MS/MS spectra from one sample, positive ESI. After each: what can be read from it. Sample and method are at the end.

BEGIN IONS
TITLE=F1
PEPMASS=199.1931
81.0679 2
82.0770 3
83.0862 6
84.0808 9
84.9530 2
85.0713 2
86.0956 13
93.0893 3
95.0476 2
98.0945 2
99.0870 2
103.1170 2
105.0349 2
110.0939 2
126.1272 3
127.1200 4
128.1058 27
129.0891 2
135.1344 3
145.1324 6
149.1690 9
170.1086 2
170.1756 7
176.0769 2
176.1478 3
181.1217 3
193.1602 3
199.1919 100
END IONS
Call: Fragments with one fitting formula: 126.1272 C8H16N+, 84.0808 C5H10N+. Observed at 3.4 min.

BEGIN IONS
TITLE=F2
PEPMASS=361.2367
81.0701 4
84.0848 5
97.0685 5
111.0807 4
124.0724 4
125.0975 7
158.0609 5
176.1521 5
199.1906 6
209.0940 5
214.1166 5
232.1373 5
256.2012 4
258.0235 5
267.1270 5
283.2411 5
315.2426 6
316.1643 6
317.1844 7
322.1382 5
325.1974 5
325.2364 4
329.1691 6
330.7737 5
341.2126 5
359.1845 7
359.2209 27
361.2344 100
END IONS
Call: Composition C22H33O4+; not identified further. This scan alone may not settle the call. Observed at 3.4 min.

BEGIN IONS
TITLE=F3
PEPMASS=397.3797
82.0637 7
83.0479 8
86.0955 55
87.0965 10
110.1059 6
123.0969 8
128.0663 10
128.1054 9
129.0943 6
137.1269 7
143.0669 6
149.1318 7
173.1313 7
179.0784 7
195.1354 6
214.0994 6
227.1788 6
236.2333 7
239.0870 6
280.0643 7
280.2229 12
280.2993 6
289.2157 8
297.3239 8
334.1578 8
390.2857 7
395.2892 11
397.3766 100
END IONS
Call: Fragments with one fitting formula: 173.1313 C13H17+, 149.1318 C11H17+, 86.0955 C5H12N+. Candidate ion formulas, none certain: C24H49N2O2+ 0.17. Observed at 3.4 min.

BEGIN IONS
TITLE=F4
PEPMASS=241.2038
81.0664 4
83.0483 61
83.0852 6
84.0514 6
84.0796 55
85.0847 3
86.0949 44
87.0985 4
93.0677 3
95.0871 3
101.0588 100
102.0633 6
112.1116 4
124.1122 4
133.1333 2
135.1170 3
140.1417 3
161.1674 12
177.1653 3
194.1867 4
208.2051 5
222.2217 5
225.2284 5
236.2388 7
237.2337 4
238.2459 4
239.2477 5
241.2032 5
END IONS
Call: Candidate ion formulas, none certain: C12H25N4O+ 0.11. Observed at 3.4 min.

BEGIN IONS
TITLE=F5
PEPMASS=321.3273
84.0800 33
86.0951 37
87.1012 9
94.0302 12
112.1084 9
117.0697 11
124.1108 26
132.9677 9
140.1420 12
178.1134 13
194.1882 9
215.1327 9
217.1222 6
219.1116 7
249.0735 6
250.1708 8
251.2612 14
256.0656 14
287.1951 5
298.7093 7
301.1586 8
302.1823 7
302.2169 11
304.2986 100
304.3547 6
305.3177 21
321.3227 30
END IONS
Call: Best ion formula, uncertain: C21H41N2+. (p = 0.80). Observed at 3.4 min.
Annotated peaks: 84.0800: C5H10N+; 86.0951: C5H12N+; 117.0697: C9H9+; 124.1108: C8H14N+ loss of C13H27N; 140.1420: C9H18N+ loss of C12H23N; 194.1882: C13H24N+ loss of C8H17N; 304.2986: C21H38N+ loss of NH3; 321.3227: C21H41N2+ precursor

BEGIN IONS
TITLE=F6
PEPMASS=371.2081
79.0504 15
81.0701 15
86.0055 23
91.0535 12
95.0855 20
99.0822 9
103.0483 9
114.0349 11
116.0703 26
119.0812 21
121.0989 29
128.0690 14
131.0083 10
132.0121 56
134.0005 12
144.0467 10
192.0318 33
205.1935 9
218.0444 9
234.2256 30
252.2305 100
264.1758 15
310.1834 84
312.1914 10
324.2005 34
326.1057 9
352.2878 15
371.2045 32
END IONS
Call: Best ion formula, uncertain: C19H32NO4S+. What was isolated is the M+1 isotope of that ion. (p = 0.76). Observed at 3.5 min.

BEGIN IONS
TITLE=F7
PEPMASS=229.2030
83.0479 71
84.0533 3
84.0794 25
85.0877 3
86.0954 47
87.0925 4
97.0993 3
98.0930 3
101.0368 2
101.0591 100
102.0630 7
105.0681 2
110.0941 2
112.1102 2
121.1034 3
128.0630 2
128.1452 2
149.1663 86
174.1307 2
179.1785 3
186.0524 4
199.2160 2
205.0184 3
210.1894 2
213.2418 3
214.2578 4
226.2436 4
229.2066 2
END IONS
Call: Fragments with one fitting formula: 86.0954 C5H12N+. Observed at 3.5 min.

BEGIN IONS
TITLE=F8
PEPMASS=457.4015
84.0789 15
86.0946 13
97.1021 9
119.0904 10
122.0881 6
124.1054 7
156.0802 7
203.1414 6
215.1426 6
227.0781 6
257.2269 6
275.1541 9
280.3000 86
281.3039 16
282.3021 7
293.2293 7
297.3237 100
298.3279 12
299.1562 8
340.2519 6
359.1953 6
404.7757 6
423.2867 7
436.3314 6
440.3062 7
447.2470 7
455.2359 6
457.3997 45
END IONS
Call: Fragments with one fitting formula: 156.0802 C11H10N+. Candidate ion formulas, none certain: C26H53N2O4+ 0.12. Observed at 3.5 min.

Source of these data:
Source: Homo sapiens
Acquired on: maXis
Method: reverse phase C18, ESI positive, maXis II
Material: feces
Clinical group: healthy
Extract: methanol-water (1:1)
Project: twin study
